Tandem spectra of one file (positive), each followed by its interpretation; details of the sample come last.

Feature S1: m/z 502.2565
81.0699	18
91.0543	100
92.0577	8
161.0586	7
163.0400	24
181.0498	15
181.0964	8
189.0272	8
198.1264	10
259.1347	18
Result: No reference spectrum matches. No formula scored well. Fragments with one fitting formula: 91.0543 C7H7+, 81.0699 C6H9+. Commonly read as 91.0543 (benzyl or tropylium), though other structures fit. RT 9.0 min.

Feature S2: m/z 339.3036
55.0547	27	C4H7+
67.0536	53	C5H7+
69.0707	26	C5H9+
81.0690	54	C6H9+
91.0531	29	C7H7+
93.0698	41	C7H9+
95.0856	100	C7H11+
105.0700	30	C8H9+
107.0848	37	C8H11+
119.0854	42	C9H11+
Result: Best ion formula, uncertain: C25H39+. RT 8.0 min.

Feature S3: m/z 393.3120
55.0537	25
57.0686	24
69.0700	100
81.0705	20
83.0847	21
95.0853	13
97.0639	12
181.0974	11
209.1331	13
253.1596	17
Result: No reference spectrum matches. Tentative formulas, best first: C23H41N2O3+ 0.14. Fragments with one fitting formula: 95.0853 C7H11+, 83.0847 C6H11+, 81.0705 C6H9+, 69.0700 C5H9+, 57.0686 C4H9+, 55.0537 C4H7+. RT 11.1 min.

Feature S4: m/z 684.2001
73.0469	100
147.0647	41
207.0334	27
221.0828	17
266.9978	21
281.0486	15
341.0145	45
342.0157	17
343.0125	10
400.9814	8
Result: Likely siloxane background ion. RT 9.9 min.

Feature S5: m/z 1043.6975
86.0946	5
104.1071	89	C5H14NO+
105.1083	5
184.0713	67
185.0703	5	C11H9N2O+
504.3377	11
505.3500	3
522.3521	100
523.3541	32
524.3629	5
Result: Ion formula C52H105N2O14P2+; adduct and structure open. Likely class: Glycerophospholipids. RT 10.0 min.

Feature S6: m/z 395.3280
55.0529	22	C4H7+
57.0699	19	C4H9+
69.0710	100	C5H9+
70.0746	12
81.0705	15	C6H9+
83.0864	16	C6H11+
95.0868	7
157.0936	11
169.0977	8
183.1116	7
Result: C28H43O+; most likely C28H42O as [M+H]+. No structure assigned. RT 9.7 min.
Ranked candidates: CC(C)C(C)C=CC(C)C1CC=C2C3=C(CCC21C)C1(C)CCC(O)CC1=CC3 as [M+H]+: 30%; Cc1c2c(cc3c1CCC1(C)C3CCC1C(C)C=CC(C)C(C)C)CC(O)CC2 as [M+H]+: 8%; Cerevisterol, CC(C)C(C)C=CC(C)C1CCC2C3=CC(O)C4(O)CC(O)CCC4(C)C3CCC21C as [M+H-2H2O]+: 5%; none of these: 57%

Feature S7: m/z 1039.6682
86.0964	5	C5H12N+
104.1071	78	C5H14NO+
105.1093	4
184.0720	62	C5H15NO4P+
185.0757	4
502.3253	11
503.3257	4
520.3370	100
521.3378	29
522.3403	5
Result: Best ion formula, uncertain: C52H101N2O14P2+. Likely class: Glycerophospholipids. RT 9.4 min.

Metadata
Study organism: Fungi
Acquired on: 6520B Q-TOF LC/MS
Study design: Fungal extracts were analysed by LC-MS/MS for molecular networking in GNPS, aiming at nonribosomal peptide discovery.
Study: Fungi 20211126 Molecular networking parameters
